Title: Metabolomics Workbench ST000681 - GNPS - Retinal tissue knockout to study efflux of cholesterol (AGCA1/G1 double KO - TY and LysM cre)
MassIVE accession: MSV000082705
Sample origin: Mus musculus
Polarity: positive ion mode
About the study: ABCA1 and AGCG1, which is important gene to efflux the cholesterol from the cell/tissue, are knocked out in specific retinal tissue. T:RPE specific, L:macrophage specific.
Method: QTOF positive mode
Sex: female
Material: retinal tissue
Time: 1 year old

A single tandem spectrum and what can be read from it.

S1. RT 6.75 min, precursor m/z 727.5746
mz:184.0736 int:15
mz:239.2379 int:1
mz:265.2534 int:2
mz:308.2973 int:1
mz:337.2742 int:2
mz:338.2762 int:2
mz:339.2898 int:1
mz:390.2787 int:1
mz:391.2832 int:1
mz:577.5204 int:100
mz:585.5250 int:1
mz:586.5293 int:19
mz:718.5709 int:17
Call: Main product ions: 586.5293 C35H73NO3P+, 184.0736 C5H15NO4P+. A weak lead: SM 36:3;O2, C41H79N2O6P, [M+H]+.
